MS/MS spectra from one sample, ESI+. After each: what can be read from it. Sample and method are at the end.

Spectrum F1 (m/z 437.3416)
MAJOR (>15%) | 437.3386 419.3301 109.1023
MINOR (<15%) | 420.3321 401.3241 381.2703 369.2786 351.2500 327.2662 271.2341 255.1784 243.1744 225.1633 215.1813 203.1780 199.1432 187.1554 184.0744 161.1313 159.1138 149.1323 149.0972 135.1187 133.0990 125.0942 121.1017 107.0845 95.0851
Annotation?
Ion formula probably C30H45O2+. A better scan would help confirm this. RT = 6.7 min

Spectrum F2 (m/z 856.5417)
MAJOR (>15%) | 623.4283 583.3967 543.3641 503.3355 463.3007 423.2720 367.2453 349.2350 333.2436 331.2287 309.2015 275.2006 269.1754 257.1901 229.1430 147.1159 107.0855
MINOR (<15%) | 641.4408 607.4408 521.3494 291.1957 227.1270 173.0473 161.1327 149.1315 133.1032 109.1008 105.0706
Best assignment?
Small ions: 149.1315 C11H17+, 147.1159 C11H15+, 109.1008 C8H13+, 107.0855 C8H11+. RT = 6.7 min

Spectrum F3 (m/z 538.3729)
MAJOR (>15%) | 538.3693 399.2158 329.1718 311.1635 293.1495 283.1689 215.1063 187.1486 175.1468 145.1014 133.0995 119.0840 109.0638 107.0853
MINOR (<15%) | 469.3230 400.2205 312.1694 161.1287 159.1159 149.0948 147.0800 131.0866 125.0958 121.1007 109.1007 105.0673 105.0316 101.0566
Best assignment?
Ion formula probably C30H52NO7+. Much of the strong signal is not assigned to this ion. RT = 6.7 min

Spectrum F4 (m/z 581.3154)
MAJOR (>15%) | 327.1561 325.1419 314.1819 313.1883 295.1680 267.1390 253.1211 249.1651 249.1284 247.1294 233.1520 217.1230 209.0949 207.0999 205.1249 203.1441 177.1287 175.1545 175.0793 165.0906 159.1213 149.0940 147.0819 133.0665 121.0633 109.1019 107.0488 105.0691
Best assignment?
Small ions: 165.0906 C10H13O2+, 107.0488 C7H7O+, 105.0691 C8H9+. RT = 6.7 min

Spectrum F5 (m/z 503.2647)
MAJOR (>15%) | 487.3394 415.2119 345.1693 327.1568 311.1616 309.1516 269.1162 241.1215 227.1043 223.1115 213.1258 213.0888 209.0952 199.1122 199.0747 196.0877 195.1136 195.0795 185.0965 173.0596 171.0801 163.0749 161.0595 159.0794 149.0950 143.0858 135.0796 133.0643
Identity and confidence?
Ion formula probably C28H39O8+. A better scan would help confirm this. Estimated probability 0.84. RT = 6.8 min.
Peaks: m/z 133.0643 C9H9O+ | m/z 135.0796 C9H11O+ | m/z 149.0950 C10H13O+ | m/z 159.0794 C11H11O+ | m/z 161.0595 C10H9O2+ | m/z 163.0749 C10H11O2+ | m/z 171.0801 C12H11O+ | m/z 173.0596 C11H9O2+ | m/z 195.0795 C14H11O+ | m/z 196.0877 C14H12O+• | m/z 199.0747 C13H11O2+ | m/z 209.0952 C15H13O+ | m/z 213.0888 C14H13O2+ | m/z 213.1258 C15H17O+ | m/z 223.1115 C16H15O+ | m/z 227.1043 C15H15O2+ | m/z 241.1215 C16H17O2+ | m/z 269.1162 C17H17O3+ | m/z 309.1516 C13H25O8+ loss of C15H14 | m/z 311.1616 C20H23O3+ loss of C8H16O5 | m/z 327.1568 C20H23O4+ loss of C8H16O4 | m/z 345.1693 C20H25O5+ loss of C8H14O3

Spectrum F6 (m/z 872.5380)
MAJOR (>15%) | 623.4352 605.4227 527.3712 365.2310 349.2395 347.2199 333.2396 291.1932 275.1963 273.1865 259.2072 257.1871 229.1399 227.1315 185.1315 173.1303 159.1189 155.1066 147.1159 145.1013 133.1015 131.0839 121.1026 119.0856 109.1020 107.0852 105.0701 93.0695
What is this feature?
Small ions: 147.1159 C11H15+, 119.0856 C9H11+, 107.0852 C8H11+, 93.0695 C7H9+. RT = 6.8 min

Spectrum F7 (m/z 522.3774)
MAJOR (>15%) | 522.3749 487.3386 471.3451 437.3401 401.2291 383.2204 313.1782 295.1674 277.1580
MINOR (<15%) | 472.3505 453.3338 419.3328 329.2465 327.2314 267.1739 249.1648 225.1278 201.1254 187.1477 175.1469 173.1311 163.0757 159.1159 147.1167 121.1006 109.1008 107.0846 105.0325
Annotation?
Ion formula probably C30H52NO6+. RT = 6.8 min

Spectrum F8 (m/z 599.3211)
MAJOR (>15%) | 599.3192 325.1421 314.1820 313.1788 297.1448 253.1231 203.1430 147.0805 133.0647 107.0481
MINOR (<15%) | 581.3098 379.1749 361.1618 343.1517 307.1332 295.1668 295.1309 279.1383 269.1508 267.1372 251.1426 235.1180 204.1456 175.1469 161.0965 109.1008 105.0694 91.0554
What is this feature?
Ion formula probably C34H47O9+. Estimated probability 0.65. RT = 6.8 min.
Peaks: m/z 105.0694 C8H9+ | m/z 107.0481 C7H7O+ | m/z 109.1008 C8H13+ | m/z 133.0647 C9H9O+ | m/z 147.0805 C10H11O+ | m/z 175.1469 C13H19+ | m/z 251.1426 C18H19O+ | m/z 267.1372 C18H19O2+ | m/z 269.1508 C18H21O2+ | m/z 295.1309 C19H19O3+ | m/z 295.1668 C20H23O2+ | m/z 313.1788 C20H25O3+ | m/z 325.1421 C20H21O4+ | m/z 343.1517 C20H23O5+ | m/z 361.1618 C20H25O6+ | m/z 581.3098 C34H45O8+ loss of H2O | m/z 599.3192 C34H47O9+ (precursor)

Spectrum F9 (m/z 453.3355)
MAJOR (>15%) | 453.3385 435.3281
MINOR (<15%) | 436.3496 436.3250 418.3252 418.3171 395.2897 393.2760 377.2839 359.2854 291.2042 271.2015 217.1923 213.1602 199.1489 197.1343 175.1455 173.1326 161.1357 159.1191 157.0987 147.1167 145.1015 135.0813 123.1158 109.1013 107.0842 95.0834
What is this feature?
Small ions: 147.1167 C11H15+, 123.1158 C9H15+, 109.1013 C8H13+, 107.0842 C8H11+. RT = 6.9 min

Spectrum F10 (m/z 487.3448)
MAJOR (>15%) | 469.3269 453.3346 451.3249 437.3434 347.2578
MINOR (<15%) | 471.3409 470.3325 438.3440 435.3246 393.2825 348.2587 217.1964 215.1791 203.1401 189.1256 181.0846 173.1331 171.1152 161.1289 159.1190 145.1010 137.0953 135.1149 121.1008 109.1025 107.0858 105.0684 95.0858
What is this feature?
Small ions: 171.1152 C13H15+, 145.1010 C11H13+, 137.0953 C9H13O+, 95.0858 C7H11+. RT = 6.9 min

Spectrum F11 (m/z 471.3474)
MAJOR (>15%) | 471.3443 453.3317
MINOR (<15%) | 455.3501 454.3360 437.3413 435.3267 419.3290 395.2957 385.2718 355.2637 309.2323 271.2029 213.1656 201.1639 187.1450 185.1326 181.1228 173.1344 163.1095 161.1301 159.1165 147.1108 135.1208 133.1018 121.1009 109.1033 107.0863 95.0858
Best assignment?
Composition C30H47O4+; not identified further. RT = 6.9 min

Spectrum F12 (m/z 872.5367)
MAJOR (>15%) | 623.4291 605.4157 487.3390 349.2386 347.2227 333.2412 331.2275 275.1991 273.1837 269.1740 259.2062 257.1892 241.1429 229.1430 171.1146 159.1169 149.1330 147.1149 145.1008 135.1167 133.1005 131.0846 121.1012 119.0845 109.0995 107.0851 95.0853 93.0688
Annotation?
Small ions: 145.1008 C11H13+, 135.1167 C10H15+, 131.0846 C10H11+, 119.0845 C9H11+, 107.0851 C8H11+, 95.0853 C7H11+, 93.0688 C7H9+. RT = 6.9 min

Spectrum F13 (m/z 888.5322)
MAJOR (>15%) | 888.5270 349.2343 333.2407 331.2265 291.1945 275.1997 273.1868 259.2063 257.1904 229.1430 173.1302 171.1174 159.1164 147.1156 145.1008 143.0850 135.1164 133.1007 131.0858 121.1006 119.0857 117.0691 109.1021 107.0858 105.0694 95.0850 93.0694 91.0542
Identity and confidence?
Small ions: 159.1164 C12H15+, 147.1156 C11H15+, 145.1008 C11H13+, 143.0850 C11H11+, 135.1164 C10H15+, 117.0691 C9H9+, 105.0694 C8H9+, 95.0850 C7H11+, 93.0694 C7H9+, 91.0542 C7H7+. Commonly read as 91.0542 (benzyl or tropylium), though other structures fit. RT = 6.9 min

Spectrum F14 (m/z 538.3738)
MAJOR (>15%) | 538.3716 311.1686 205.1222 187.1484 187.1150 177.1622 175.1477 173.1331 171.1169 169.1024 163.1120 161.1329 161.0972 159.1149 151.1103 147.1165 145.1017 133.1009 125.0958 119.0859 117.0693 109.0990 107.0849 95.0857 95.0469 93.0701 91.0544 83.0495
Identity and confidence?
Ion formula probably C30H52NO7+. RT = 7.0 min

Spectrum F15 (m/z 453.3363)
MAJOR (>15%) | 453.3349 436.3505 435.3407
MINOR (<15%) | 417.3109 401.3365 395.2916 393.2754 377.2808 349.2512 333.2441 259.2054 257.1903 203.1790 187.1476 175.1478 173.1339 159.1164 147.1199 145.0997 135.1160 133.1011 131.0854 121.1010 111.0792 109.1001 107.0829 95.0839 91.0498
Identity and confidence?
Ion formula probably C30H45O3+. RT = 7.0 min

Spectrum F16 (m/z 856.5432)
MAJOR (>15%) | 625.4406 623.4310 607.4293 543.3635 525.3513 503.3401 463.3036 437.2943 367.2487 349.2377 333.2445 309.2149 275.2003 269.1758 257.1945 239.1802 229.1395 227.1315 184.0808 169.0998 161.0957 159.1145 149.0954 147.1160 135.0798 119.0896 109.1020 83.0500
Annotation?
Small ions: 169.0998 C13H13+, 149.0954 C10H13O+, 147.1160 C11H15+, 135.0798 C9H11O+. RT = 7.0 min

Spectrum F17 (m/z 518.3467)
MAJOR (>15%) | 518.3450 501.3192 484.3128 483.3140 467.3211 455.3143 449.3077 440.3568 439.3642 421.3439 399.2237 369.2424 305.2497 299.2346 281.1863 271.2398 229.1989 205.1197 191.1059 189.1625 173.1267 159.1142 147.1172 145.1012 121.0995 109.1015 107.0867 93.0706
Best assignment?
Ion formula probably C30H48NO6+. RT = 7.0 min

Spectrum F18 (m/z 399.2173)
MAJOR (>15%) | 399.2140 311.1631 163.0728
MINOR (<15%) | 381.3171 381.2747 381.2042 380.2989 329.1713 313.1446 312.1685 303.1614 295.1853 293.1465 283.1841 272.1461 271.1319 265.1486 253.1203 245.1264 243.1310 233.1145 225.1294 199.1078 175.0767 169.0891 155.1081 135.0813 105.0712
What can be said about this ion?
Composition C24H31O5+; not identified further. A better scan would help confirm this. RT = 7.0 min

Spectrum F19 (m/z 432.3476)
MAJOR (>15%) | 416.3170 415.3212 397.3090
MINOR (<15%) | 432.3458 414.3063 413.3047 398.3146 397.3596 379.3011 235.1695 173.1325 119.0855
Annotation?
Composition C27H46NO3+; not identified further. A better scan would help confirm this. RT = 7.0 min

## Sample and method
Species: Euphorbia amygdaloides
Instrument: Maxis II q-TOF
Preparation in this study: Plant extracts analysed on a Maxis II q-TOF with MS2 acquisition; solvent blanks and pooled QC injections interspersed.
Dataset: Various plant parts
